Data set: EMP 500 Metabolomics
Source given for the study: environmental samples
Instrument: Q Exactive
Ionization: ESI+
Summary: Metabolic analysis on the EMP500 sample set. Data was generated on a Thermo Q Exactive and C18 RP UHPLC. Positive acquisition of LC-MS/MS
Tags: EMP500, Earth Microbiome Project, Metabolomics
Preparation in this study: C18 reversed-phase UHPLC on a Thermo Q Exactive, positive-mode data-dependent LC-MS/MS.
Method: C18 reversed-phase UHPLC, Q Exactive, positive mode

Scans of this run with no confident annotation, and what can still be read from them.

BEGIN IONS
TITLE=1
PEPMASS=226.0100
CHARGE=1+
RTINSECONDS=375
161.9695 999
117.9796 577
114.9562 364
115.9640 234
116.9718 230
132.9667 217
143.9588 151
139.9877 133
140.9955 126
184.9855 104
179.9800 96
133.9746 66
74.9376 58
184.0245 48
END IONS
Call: Reads as inorganic or metal-containing ion. (p = 0.80)

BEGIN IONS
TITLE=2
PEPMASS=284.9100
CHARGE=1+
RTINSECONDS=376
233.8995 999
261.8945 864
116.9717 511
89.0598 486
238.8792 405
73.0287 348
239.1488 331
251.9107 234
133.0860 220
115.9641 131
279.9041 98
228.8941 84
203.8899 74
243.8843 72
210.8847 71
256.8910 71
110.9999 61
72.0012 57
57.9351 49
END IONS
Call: Reads as inorganic or metal-containing ion. (p = 0.80)

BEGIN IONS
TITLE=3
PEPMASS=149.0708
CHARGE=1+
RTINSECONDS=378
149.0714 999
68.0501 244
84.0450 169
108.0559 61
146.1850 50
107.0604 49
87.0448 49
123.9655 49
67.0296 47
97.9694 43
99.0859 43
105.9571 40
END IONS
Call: Likely formula C8H8N2O ([M+H]+, ion C8H9N2O+). (p = 0.81).
Assigned peaks: 149.0714 C8H9N2O+ precursor | 107.0604 C6H7N2+ | 84.0450 C4H6NO+ | 68.0501 C4H6N+ | 67.0296 C3H3N2+
Possible structures for C8H8N2O [M+H]+ (probability): 8% 3-(1H-pyrrol-2-yl)-2H-oxazine, C1=CONC(c2ccc[nH]2)=C1 | 3% 3-(1H-pyrrol-3-yloxy)-1H-pyrrole, c1cc(Oc2cc[nH]c2)c[nH]1 | 89% none of these

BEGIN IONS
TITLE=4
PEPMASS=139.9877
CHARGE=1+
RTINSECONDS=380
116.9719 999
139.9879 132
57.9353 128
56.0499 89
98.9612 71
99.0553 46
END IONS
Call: Reads as inorganic or metal-containing ion. A better scan would help confirm this. (p = 0.78)

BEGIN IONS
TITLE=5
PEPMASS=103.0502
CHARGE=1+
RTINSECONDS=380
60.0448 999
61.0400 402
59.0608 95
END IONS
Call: [M+H]+ of C3H6N2O2, probably Acetylurea, CC(=O)NC(N)=O. (p = 0.80).
Assigned peaks: 60.0448 C2H6NO+ | 59.0608 C2H7N2+
Possible structures for C3H6N2O2 [M+H]+ (probability): 80% Acetylurea, CC(=O)NC(N)=O | 20% none of these

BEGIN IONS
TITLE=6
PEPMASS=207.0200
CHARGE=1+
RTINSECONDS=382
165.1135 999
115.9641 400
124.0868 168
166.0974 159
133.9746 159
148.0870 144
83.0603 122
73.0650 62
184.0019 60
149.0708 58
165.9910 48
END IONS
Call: No confident formula. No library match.

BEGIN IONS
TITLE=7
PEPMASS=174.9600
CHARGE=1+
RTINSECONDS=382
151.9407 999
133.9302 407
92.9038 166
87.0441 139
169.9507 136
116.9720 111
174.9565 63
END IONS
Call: Reads as inorganic or metal-containing ion. (p = 0.80)

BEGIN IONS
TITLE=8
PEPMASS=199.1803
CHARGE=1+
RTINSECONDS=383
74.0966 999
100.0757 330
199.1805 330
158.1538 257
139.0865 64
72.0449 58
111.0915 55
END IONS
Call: Likely formula C11H22N2O ([M+H]+, ion C11H23N2O+). (p = 0.84).
Assigned peaks: 199.1805 C11H23N2O+ precursor | 158.1538 C9H20NO+ | 111.0915 C6H11N2+ | 100.0757 C5H10NO+ | 74.0966 C4H12N+ | 72.0449 C3H6NO+
Possible structures for C11H22N2O [M+H]+ (probability): 36% 3-cyclohexyl-1,1-diethylurea, CCN(CC)C(=O)NC1CCCCC1 | 64% none of these

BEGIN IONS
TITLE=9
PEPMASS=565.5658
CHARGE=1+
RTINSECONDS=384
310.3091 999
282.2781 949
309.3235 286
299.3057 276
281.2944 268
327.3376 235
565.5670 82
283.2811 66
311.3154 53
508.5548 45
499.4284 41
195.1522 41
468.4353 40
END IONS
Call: [M+H]+ of C36H72N2O2; probably N-[2-(hexadecanoylamino)ethyl]octadecanamide, CCCCCCCCCCCCCCCCCC(=O)NCCNC(=O)CCCCCCCCCCCCCCC or a near isomer. Likely class: Fatty Acyls. (p = 0.73).
Assigned peaks: 565.5670 C36H73N2O2+ precursor | 327.3376 C20H43N2O+ | 310.3091 C20H40NO+ | 299.3057 C18H39N2O+ | 282.2781 C18H36NO+ | 281.2944 C18H37N2+
Possible structures for C36H72N2O2 [M+H]+ (probability): 73% N-[2-(hexadecanoylamino)ethyl]octadecanamide, CCCCCCCCCCCCCCCCCC(=O)NCCNC(=O)CCCCCCCCCCCCCCC | 27% none of these

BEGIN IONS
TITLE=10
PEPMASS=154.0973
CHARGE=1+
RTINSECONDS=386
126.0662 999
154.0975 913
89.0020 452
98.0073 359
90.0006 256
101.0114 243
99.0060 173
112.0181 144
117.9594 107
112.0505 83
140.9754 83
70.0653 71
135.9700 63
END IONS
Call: Likely formula C7H11N3O ([M+H]+, ion C7H12N3O+).

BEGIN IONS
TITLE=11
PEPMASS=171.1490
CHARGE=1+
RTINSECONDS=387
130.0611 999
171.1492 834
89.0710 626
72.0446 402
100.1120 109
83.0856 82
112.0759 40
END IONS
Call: Likely formula C9H18N2O ([M+H]+, ion C9H19N2O+). (p = 0.92).
Assigned peaks: 171.1492 C9H19N2O+ precursor | 112.0759 C6H10NO+ | 100.1120 C6H14N+ | 89.0710 C3H9N2O+ | 83.0856 C6H11+ | 72.0446 C3H6NO+
Possible structures for C9H18N2O [M+H]+ (probability): 21% 3-amino-N-cyclohexylpropanamide, NCCC(=O)NC1CCCCC1 | 5% 3-amino-N-(1-methylcyclopentyl)propanamide, CC1(NC(=O)CCN)CCCC1 | 3% 2-amino-N-cyclohexylpropanamide, CC(N)C(=O)NC1CCCCC1 | 3% 3-Cyclohexyl-1,1-dimethylurea, CN(C)C(=O)NC1CCCCC1 | 68% none of these

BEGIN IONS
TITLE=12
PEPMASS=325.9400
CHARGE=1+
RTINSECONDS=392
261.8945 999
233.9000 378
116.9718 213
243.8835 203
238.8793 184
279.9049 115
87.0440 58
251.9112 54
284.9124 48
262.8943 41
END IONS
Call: Reads as inorganic or metal-containing ion. (p = 0.80)

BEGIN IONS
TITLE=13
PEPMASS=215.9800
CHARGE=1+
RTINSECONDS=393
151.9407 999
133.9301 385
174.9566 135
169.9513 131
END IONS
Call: Reads as inorganic or metal-containing ion. (p = 0.80)

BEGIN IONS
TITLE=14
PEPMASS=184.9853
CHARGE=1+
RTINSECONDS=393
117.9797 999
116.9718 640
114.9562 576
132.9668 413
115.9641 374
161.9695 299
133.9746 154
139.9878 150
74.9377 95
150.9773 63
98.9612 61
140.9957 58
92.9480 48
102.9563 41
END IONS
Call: Reads as inorganic or metal-containing ion. (p = 0.80)

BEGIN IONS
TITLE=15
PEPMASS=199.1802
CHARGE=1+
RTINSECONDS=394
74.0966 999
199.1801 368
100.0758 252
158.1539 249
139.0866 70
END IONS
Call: Likely formula C11H22N2O ([M+H]+, ion C11H23N2O+). (p = 0.84).
Assigned peaks: 199.1801 C11H23N2O+ precursor | 158.1539 C9H20NO+ | 100.0758 C5H10NO+ | 74.0966 C4H12N+
Possible structures for C11H22N2O [M+H]+ (probability): 36% 3-cyclohexyl-1,1-diethylurea, CCN(CC)C(=O)NC1CCCCC1 | 64% none of these
